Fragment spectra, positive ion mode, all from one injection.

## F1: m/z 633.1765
633.178:999[precursor] 631.163:244 476.111:140 331.098:89 630.665:76 153.019:68[C7H5O4+] 303.087:62[C16H15O6+] 630.172:61 483.113:55 359.041:43 477.124:43 325.076:40 399.070:40 304.078:37 395.063:34[C17H15O11+] 301.069:32 377.059:31[C19H14NaO7+] 139.022:30[C3H7O6+] 85.027:29 192.013:28 463.128:28 631.274:26 189.025:25[C3H9O9+] 339.106:25 381.034:24 326.066:23 129.027:22 367.076:22 263.045:21 406.078:21 477.012:21 488.197:21 630.251:21 554.190:20 449.154:19 147.065:19[C6H11O4+]
Annotation: Ion formula probably C28H34NaO15+. (p = 0.69). tR 165 s.
Chance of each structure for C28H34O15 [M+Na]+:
0.07 Hesperidin, COc1ccc(C2CC(=O)c3c(O)cc(OC4OC(COC5OC(C)C(O)C(O)C5O)C(O)C(O)C4O)cc3O2)cc1O
0.03 Clematin, COc1cc(C2CC(=O)c3c(O)cc(OC4OC(COC5OC(C)C(O)C(O)C5O)C(O)C(O)C4O)cc3O2)ccc1O
0.90 none of these

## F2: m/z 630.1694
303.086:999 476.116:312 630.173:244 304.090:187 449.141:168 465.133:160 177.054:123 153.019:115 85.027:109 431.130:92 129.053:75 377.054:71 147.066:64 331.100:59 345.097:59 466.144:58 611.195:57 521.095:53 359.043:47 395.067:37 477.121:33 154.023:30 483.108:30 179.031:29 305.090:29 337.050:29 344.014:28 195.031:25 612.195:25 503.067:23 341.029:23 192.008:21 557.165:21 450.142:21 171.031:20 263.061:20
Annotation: Formula candidates: C26H32NO17+, score 0.26. tR 166 s.

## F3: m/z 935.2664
303.088:999 630.168:285 667.157:264[C22H35O23+] 301.071:245[C16H13O6+] 377.057:228 395.067:208 476.107:170 153.020:163 449.144:142[C22H25O10+] 668.166:135 465.134:127 304.086:108 359.042:107 503.093:106 649.152:96 177.055:93[C10H9O3+] 630.672:93 401.082:91 378.054:90 685.165:88 431.140:83 85.030:82 521.099:82[C16H25O19+] 219.022:82 631.176:72 611.187:68 633.169:68 185.014:61 450.136:59 302.073:57 463.121:57[C22H23O11+] 609.182:57 179.034:55[C9H7O4+] 419.071:53 686.148:53 251.025:53[C4H11O12+]
Annotation: Ion formula probably C39H51O26+. This scan alone may not settle the call. (p = 0.75). tR 166 s.

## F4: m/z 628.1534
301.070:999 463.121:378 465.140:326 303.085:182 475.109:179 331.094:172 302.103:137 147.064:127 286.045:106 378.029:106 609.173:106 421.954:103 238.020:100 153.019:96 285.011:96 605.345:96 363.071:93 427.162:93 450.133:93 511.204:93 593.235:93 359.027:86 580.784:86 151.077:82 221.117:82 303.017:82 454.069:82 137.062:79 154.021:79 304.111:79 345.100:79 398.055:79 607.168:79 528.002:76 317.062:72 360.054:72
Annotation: Formula candidates: C26H30NO17+, score 0.16. tR 169 s.

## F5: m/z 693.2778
337.144:999 319.128:702[C16H19N2O5+] 301.119:634 259.106:494[C14H15N2O3+] 338.139:419[C20H20NO4+] 675.262:239[C35H39N4O10+ (loss of H2O)] 159.070:143 551.091:140 302.118:136 652.256:126 339.161:123 358.136:116 418.049:112[C17H12N3O10+] 498.346:106 676.269:106 256.100:99 297.137:99 195.130:92 149.136:89 283.093:89 299.092:89 313.164:89 639.684:89 205.057:85[C5H9N4O5+] 528.211:85[C30H30N3O6+] 552.200:85 253.140:82 85.029:78[C4H5O2+] 273.124:78 402.151:78 515.112:78 597.153:78 167.088:75 321.138:75 395.054:75 212.029:72[C7H6N3O5+]
Annotation: Ion formula probably C35H41N4O11+. This scan alone may not settle the call. (p = 0.69). tR 171 s.

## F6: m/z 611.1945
301.072:999[C16H13O6+] 303.078:414 463.122:402[C22H23O11+] 609.178:260 258.048:248 286.049:219 153.024:191 345.094:191[C18H17O7+] 334.137:187 464.140:158 129.074:154 161.139:154 219.104:130 413.080:130 378.008:126 147.070:118 281.066:118[C13H13O7+] 485.088:114[C20H21O14+] 85.024:106 160.078:106 376.048:106 415.995:106 450.007:106 517.098:102 188.078:93 232.062:93 390.098:93 437.202:93 233.111:89 273.072:89[C15H13O5+] 304.098:89 398.971:89 257.092:85 355.103:85[C16H19O9+] 528.176:85 152.064:81
Annotation: Ion formula probably C28H35O15+. (p = 0.69). tR 173 s.

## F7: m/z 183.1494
156.138:999[C9H18NO+ (loss of HCN)] 141.961:442 183.152:397 159.968:336 165.099:111 97.966:99 166.983:99 147.110:92 166.113:88 157.146:84 149.041:76 167.027:76 85.063:72[C5H9O+ (loss of C5H10N2)] 90.946:69 157.137:61 160.973:53
Annotation: Ion C10H19N2O+, likely [M+H]+ of C10H18N2O; structure open. This scan alone may not settle the call. (p = 0.86). tR 175 s.

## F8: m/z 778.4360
778.435:999[precursor] 775.754:156 334.193:152 309.212:143 707.475:143 308.080:139[C7H18NO12+] 550.004:139 583.037:139 306.195:135 127.039:130[C6H7O3+] 351.054:117 759.752:117 107.086:109[C8H11+] 241.070:109 566.347:109[C25H53NNaO11+] 761.257:109 149.061:104[C9H9O2+] 151.122:104 171.126:104 236.132:104 335.228:104 579.205:104[C19H40NaO18+] 237.130:100[C10H21O6+] 279.129:100 322.163:100 337.132:100 184.090:96 220.161:96 354.115:96 475.051:96 582.859:96 309.186:91[C21H25O2+] 748.714:91 535.200:87 177.053:82 448.088:82
Annotation: Ion formula probably C32H69NNaO18+. Another ion of the same compound would help confirm this. (p = 0.57). tR 180 s.

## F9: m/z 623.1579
317.064:999[C16H13O7+] 318.061:121 245.930:118 302.044:116 127.028:108 137.103:100 203.032:100[C11H7O4+] 558.007:97 145.053:92 207.065:87[C11H11O4+] 303.247:87 496.237:87 331.140:84[C15H23O8+] 208.065:82 163.056:79 615.250:79 305.176:76[C18H25O4+] 305.245:76 554.247:76 369.093:74[C20H17O7+] 435.121:74 176.036:71 433.060:71[C16H17O14+] 549.167:68 286.921:66 187.059:63[C8H11O5+] 310.968:63 555.899:63 602.437:63 85.028:60[C4H5O2+] 431.095:60[C21H19O10+] 316.982:58 322.254:58 472.964:58 563.268:58 304.041:55
Annotation: [M+H]+ of C28H30O16; a weak lead is COc1cc(-c2oc3cc(O)cc(O)c3c(=O)c2OC2OC(COC(=O)CC(C)(O)CC(=O)O)C(O)C(O)C2O)ccc1O or something close to it. This scan alone may not settle the call. (p = 0.50). tR 180 s.
Chance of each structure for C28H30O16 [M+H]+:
0.14 COc1cc(-c2oc3cc(O)cc(O)c3c(=O)c2OC2OC(COC(=O)CC(C)(O)CC(=O)O)C(O)C(O)C2O)ccc1O
0.86 none of these

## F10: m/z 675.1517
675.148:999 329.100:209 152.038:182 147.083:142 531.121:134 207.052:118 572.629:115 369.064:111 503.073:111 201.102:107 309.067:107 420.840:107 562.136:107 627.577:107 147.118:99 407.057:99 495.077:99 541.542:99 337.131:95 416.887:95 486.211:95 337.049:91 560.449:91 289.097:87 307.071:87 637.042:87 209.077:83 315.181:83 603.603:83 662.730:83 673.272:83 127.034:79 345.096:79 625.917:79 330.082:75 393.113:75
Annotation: Ion formula probably C29H32NaO17+. This scan alone may not settle the call. tR 181 s.

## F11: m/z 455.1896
455.188:999[precursor] 369.151:411 453.193:85 343.058:77 287.115:73 210.158:67 370.205:67 175.076:55[C11H11O2+] 204.073:55 365.054:55 411.061:51 165.124:49[C9H18NaO+] 209.150:47[C11H22NaO2+] 447.215:45 147.043:43[C9H7O2+] 360.146:43 248.122:41 351.136:41 243.117:39 329.946:39 369.085:39 134.096:37 260.969:37 370.156:35 389.021:35 186.131:29 311.138:28 369.867:28 283.172:26[C12H27O7+] 167.117:24
Annotation: Ion C20H32NaO10+, likely [M+Na]+ of C20H32O10; structure open. This scan alone may not settle the call. (p = 0.76). tR 187 s.

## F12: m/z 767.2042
317.068:999[C9H17O12+] 127.036:349 145.051:192 318.072:180 85.029:175[C4H5O2+] 582.053:109 681.945:106 409.137:94 454.157:86 316.093:83 456.535:80 349.108:77[C21H17O5+] 218.935:74 653.105:74[C31H25O16+] 246.048:72 109.027:69[C6H5O2+] 272.087:69 307.084:69[C8H19O12+] 548.217:69 80.945:66 129.052:63 271.076:63[C19H11O2+] 317.105:63[C10H21O11+] 434.072:63 512.505:63 622.613:63 360.070:60 464.009:60 276.113:57 375.035:57[C17H11O10+] 412.222:57 500.040:57 624.037:57 187.076:54[C12H11O2+] 250.978:54 383.022:54[C15H11O12+]
Annotation: Ion formula probably C34H39O20+. (p = 0.74). tR 198 s.

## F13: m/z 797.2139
347.075:999[C17H15O8+] 127.039:321[C6H7O3+] 349.079:299 433.130:202 317.021:184 307.111:148[C23H15O+] 271.083:144 524.125:126 283.109:123[C21H15O+] 160.074:115 794.298:115 478.664:112 207.062:108 222.110:108 678.291:108 290.103:105 348.088:105 389.083:101[C19H17O9+] 795.162:101 333.108:97[C21H17O4+] 205.065:94[C15H9O+] 476.379:94 791.219:94 99.043:90[C5H7O2+] 289.033:90[C14H9O7+] 379.111:90[C29H15O+] 437.062:90 482.388:90 663.066:90 145.046:87 201.004:87[C7H5O7+] 603.701:87 683.611:87 688.916:87 109.033:83 301.115:83
Annotation: Ion C35H41O21+, likely [M+H]+ of C35H40O21; structure open. This scan alone may not settle the call. (p = 0.90). tR 201 s.

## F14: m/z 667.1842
361.091:999[C18H17O8+] 362.094:311 667.190:116[precursor] 346.072:102 361.046:100 646.240:78 160.076:72 463.075:64[C17H19O15+] 571.191:62 627.585:62 155.070:54[C8H11O3+] 240.074:54 557.154:54 97.029:52[C5H5O2+] 313.222:52 500.387:52 576.680:52 600.454:52 261.842:50 300.066:50 323.266:50 328.062:48 663.250:48 191.043:46 363.100:46 317.066:44[C16H13O7+] 474.657:44 535.150:44 665.366:44 521.211:42 652.896:42 85.028:40[C4H5O2+] 193.067:40 540.174:40 473.879:38 525.560:38
Annotation: Ion formula probably C30H35O17+. (p = 0.84). tR 214 s.

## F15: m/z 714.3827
714.381:999[precursor] 169.133:335[C9H17N2O+] 197.128:191[C10H17N2O2+] 696.386:128 360.189:110 697.374:98 518.278:96 500.247:88 487.089:80 171.115:76[C13H15+] 233.123:72[C8H17N4O4+] 282.949:72 136.075:70[C8H10NO+] 515.599:64 551.302:62 514.790:60 617.330:60[C30H45N6O8+ (loss of C5H7NO)] 221.082:54 616.307:54 229.065:52 422.194:50 435.064:50 442.862:50 609.035:50 711.753:50 177.053:48[C10H9O3+] 387.209:48 490.270:48 519.263:48 181.088:46 183.002:46 421.112:46[C16H17N6O8+] 429.207:46 518.214:46[C25H32N3O9+] 687.412:46 596.976:44
Annotation: Ion C35H52N7O9+, likely [M+H]+ of C35H51N7O9; structure open. Likely class: Carboxylic acids and derivatives. This scan alone may not settle the call. (p = 0.92). tR 215 s.
Chance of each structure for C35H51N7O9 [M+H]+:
0.19 CC(C)C1NC(=O)C2CCCN2C(=O)C(C(C)C)NC(=O)C2CCCN2C(=O)C(C(C)O)NC(=O)CNC(=O)C(Cc2ccc(O)cc2)NC1=O (in silico)
0.81 none of these

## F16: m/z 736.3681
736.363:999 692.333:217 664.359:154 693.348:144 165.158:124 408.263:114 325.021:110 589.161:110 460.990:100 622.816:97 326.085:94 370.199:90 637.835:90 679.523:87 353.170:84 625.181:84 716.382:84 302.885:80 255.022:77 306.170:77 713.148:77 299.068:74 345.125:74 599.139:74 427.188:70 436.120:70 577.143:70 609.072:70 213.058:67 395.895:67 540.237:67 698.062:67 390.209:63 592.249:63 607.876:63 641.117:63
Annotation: The ion is C35H51N7NaO9+. Another ion of the same compound would help confirm this. tR 217 s.

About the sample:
Sample origin: Citrus sinensis
MS platform: maXis 4G
Extract: ethanol (100%)
Material: leaf
Project: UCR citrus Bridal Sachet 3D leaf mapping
